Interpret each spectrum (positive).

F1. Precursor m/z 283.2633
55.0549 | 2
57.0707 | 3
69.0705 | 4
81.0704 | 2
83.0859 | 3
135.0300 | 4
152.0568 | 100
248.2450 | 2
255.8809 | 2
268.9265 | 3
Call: Ion formula probably C18H35O2+. The call may need more than this one scan. Some main peaks are unassigned, so the spectrum may be mixed. The spectrum may be mixed. Observed at 213 s. CE 40.

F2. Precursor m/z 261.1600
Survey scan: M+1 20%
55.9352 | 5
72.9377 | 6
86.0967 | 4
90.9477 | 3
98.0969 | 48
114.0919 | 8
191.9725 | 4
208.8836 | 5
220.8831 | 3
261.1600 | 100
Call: Low-mass fragments fit 114.0919 C6H12NO+, 98.0969 C6H12N+, 86.0967 C5H12N+. Formula candidates: C15H21N2O2+, score 0.33. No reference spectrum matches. Observed at 213 s. CE 40.

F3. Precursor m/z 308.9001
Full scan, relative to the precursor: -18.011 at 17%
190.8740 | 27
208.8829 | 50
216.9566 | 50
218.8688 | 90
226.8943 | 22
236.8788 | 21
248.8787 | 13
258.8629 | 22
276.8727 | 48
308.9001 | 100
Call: Reads as inorganic or metal-containing ion. Observed at 213 s. CE 40.

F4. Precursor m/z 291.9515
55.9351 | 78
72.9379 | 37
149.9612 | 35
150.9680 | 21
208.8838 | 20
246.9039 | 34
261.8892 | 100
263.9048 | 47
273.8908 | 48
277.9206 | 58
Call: Reads as inorganic or metal-containing ion. The spectrum may be mixed. Observed at 213 s. CE 40.

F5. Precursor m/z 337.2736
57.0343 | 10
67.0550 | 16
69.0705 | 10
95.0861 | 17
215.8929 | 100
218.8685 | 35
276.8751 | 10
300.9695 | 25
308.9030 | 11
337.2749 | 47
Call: Ion formula probably C21H37O3+. Some main peaks are unassigned, so the spectrum may be mixed. The spectrum may be mixed. Observed at 213 s. CE 40.

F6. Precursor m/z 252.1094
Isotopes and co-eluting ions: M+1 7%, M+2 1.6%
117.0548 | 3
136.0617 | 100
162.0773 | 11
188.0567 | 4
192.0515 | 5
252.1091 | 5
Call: Tentatively Deoxyadenosine, Nc1ncnc2c1ncn2C1CC(O)C(CO)O1 (C10H13N5O3, [M+H]+). Observed at 214 s. CE 40.
Assigned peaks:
252.1091 precursor
192.0515 C7H6N5O2+
162.0773 C7H8N5+
136.0617 C5H6N5+
Structure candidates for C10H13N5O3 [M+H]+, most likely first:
Deoxyadenosine, Nc1ncnc2c1ncn2C1CC(O)C(CO)O1 55%
5'-deoxyadenosine, CC1OC(n2cnc3c(N)ncnc32)C(O)C1O 5%
none of these 40%

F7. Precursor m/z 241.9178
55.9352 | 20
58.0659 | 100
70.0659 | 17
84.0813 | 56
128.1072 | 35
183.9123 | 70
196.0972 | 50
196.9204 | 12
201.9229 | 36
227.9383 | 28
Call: Probably not a sample metabolite as such: iron adduct ion, FeC3H6O7S+. The spectrum may be mixed. Observed at 214 s. CE 40.

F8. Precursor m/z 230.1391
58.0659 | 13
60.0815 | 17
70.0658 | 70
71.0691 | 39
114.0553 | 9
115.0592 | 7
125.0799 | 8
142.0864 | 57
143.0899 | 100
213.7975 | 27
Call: Low-mass fragments fit 114.0553 C5H8NO2+, 70.0658 C4H8N+, 60.0815 C3H10N+, 58.0659 C3H8N+. Often a marker: 70.0658 (proline immonium); isomers are possible. Formula: undetermined. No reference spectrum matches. The spectrum may be mixed. Observed at 214 s. CE 40.

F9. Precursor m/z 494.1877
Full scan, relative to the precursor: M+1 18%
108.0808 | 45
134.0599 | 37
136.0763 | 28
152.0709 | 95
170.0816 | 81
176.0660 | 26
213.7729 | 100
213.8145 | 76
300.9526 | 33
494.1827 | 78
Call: Neutral losses: C12H20O10 to 170.0816. Low-mass fragments fit 170.0816 C8H12NO3+, 152.0709 C8H10NO2+, 136.0763 C8H10NO+, 108.0808 C7H10N+. Often a marker: 136.0763 (tyrosine immonium); isomers are possible. Formula: undetermined. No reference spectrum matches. Observed at 214 s. CE 40.

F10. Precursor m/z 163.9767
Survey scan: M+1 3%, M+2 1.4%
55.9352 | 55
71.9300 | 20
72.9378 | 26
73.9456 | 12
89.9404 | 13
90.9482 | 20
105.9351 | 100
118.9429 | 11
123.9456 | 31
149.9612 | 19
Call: Reads as inorganic or metal-containing ion. Observed at 214 s. CE 40.

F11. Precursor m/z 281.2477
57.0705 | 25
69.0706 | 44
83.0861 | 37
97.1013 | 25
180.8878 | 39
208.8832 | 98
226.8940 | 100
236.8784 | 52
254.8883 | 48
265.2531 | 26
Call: Ion formula probably C18H33O2+. The call may need more than this one scan. Some main peaks are unassigned, so the spectrum may be mixed. The spectrum may be mixed. Observed at 214 s. CE 40.

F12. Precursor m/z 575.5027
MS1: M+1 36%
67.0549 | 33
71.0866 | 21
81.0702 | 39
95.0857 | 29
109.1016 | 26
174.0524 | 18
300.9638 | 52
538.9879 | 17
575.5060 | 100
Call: Ion formula probably C37H67O4+. The call may need more than this one scan. Observed at 214 s. CE 40.
Assigned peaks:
575.5060 precursor
109.1016 C8H13+
95.0857 C7H11+
81.0702 C6H9+
71.0866 C5H11+
67.0549 C5H7+

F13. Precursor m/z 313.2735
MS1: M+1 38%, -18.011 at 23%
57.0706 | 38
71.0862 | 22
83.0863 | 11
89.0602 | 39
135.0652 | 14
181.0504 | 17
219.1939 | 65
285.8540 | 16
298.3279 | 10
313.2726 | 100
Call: Low-mass fragments fit 89.0602 C4H9O2+, 83.0863 C6H11+, 71.0862 C5H11+, 57.0706 C4H9+. Often a marker: 89.0602 (polyethylene glycol unit); isomers are possible. Formula: undetermined. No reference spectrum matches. Observed at 215 s. CE 40.

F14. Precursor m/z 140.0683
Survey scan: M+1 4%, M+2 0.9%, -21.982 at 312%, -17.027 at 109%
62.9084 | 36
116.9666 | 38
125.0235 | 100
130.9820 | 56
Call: Ion formula probably C5H11NNaO2+. May be an in-source fragment. Some main peaks are unassigned, so the spectrum may be mixed. Observed at 215 s. CE 40.

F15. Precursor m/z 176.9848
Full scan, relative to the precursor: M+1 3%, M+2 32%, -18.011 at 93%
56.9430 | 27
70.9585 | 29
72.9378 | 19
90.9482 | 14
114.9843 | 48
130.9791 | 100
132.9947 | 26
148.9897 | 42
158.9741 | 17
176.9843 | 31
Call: Reads as inorganic or metal-containing ion. Observed at 215 s. CE 40.

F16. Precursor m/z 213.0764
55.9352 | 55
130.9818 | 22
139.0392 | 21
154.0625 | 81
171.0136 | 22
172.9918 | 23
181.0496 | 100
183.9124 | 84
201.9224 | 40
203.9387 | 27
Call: Tentatively Methyl syringate, COC(=O)c1cc(OC)c(O)c(OC)c1 (C10H12O5, [M+H]+). Some main peaks are unassigned, so the spectrum may be mixed. The spectrum may be mixed. Observed at 215 s. CE 40.

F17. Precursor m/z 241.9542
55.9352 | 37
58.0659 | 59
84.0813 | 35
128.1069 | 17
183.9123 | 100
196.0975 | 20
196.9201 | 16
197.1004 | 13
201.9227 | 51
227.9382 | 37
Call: Probably not a sample metabolite as such: iron adduct ion, FeC4H10O6S+. The spectrum may be mixed. Observed at 215 s. CE 40.

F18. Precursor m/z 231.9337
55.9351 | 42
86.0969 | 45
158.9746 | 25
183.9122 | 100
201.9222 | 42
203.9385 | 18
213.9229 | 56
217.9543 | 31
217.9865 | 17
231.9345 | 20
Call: Reads as inorganic or metal-containing ion. The spectrum may be mixed. Observed at 215 s. CE 40.

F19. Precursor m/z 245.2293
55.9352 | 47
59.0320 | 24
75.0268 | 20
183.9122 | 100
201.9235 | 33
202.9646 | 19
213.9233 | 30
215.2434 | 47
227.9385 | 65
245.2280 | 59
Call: Formula: undetermined. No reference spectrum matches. The spectrum may be mixed. Observed at 216 s. CE 40.

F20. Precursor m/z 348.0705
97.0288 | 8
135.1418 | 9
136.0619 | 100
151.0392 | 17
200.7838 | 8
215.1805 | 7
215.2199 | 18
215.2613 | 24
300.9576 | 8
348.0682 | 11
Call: Tentatively adenosine 5'-monophosphate, Nc1ncnc2c1ncn2C1OC(COP(=O)(O)O)C(O)C1O (C10H14N5O7P, [M+H]+). Observed at 216 s. CE 40.
Assigned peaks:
348.0682 precursor
136.0619 C5H6N5+
97.0288 C5H5O2+
Structure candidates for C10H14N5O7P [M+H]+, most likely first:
adenosine 5'-monophosphate, Nc1ncnc2c1ncn2C1OC(COP(=O)(O)O)C(O)C1O 53%
2'-Adenylic acid, Nc1ncnc2c1ncn2C1OC(CO)C(O)C1OP(=O)(O)O 7%
3'-AMP, Nc1ncnc2c1ncn2C1OC(CO)C(OP(=O)(O)O)C1O 3%
none of these 37%

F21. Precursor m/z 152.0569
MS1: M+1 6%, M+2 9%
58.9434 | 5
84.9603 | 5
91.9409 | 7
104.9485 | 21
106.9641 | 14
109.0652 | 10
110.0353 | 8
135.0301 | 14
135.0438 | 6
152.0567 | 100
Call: The ion is C5H6N5O+. Observed at 216 s. CE 40.

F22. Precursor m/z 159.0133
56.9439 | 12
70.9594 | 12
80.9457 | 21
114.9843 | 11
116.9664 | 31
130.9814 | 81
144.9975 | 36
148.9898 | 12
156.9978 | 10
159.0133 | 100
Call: Reads as inorganic or metal-containing ion. The spectrum may be mixed. Observed at 216 s. CE 40.

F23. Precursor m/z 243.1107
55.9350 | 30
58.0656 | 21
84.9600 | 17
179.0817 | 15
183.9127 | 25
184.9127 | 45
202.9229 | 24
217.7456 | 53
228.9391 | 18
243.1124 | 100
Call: The ion is C12H16N2NaO2+. This ion alone may not settle the call. The spectrum may be mixed. Observed at 216 s. CE 40.

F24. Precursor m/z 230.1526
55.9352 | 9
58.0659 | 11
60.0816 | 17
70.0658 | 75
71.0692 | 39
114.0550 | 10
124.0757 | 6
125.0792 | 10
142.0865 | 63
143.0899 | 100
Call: Low-mass fragments fit 70.0658 C4H8N+, 60.0816 C3H10N+, 58.0659 C3H8N+. Often a marker: 70.0658 (proline immonium); isomers are possible. Formula: undetermined. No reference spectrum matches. The spectrum may be mixed. Observed at 216 s. CE 40.

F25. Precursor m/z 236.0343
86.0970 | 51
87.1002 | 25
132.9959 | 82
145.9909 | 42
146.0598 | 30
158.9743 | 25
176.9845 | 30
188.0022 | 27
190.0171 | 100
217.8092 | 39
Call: Probably not a sample metabolite as such: iron adduct ion, FeC8H15NO2Na+. The spectrum may be mixed. Observed at 216 s. CE 40.

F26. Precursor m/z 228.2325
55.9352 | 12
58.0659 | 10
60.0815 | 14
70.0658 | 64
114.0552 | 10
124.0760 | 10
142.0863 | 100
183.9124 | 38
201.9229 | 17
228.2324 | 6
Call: Low-mass fragments fit 70.0658 C4H8N+, 60.0815 C3H10N+, 58.0659 C3H8N+. Often a marker: 70.0658 (proline immonium); isomers are possible. Formula: undetermined. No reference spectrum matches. The spectrum may be mixed. Observed at 216 s. CE 40.

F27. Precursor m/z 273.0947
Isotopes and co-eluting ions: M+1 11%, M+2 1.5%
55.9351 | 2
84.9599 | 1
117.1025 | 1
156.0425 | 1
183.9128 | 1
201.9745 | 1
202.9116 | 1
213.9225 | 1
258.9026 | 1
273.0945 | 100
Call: Reads as inorganic or metal-containing ion. Observed at 216 s. CE 40.

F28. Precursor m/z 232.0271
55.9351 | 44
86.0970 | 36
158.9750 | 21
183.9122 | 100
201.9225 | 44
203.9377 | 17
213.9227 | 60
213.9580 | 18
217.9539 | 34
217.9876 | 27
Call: Reads as inorganic or metal-containing ion. The spectrum may be mixed. Observed at 216 s. CE 40.

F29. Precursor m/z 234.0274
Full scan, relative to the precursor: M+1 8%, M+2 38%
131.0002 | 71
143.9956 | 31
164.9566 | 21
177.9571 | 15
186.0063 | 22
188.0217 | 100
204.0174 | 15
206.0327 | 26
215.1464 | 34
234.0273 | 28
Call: Probably not a sample metabolite as such: nickel adduct ion, NiC7H14NO4+. Observed at 216 s. CE 40.

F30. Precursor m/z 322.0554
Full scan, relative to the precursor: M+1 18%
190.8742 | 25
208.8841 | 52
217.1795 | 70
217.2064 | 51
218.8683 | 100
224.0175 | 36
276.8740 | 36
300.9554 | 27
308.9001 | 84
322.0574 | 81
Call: Reads as inorganic or metal-containing ion. Observed at 217 s. CE 40.

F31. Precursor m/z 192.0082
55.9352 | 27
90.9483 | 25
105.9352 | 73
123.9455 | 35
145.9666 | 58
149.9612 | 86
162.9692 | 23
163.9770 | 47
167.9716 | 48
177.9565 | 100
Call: Reads as inorganic or metal-containing ion. The spectrum may be mixed. Observed at 217 s. CE 40.

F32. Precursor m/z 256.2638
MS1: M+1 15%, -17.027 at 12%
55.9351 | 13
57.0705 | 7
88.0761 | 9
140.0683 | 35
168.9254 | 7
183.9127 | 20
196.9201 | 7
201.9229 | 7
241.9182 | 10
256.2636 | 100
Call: C16H34NO+; most likely C16H33NO as [M+H]+. No structure assigned. Observed at 217 s. CE 40.

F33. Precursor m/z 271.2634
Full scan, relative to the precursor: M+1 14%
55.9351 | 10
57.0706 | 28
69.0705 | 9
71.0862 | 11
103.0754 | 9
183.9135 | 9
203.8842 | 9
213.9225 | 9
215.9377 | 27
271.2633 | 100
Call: The ion is C17H35O2+. Observed at 217 s. CE 40.

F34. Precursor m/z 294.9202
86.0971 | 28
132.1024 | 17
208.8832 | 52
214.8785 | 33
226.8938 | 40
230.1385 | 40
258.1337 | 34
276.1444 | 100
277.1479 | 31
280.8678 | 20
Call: Reads as inorganic or metal-containing ion. This scan alone may not settle the call. The spectrum may be mixed. Observed at 217 s. CE 40.

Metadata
Organism: Triticum aestivum
Mass spectrometer: Thermo Q Exactive HF-X Orbitrap
Strain: Zhoumai 22
Material: grain
Method: positive polarity, C18
Extract: 80% methanol
Sample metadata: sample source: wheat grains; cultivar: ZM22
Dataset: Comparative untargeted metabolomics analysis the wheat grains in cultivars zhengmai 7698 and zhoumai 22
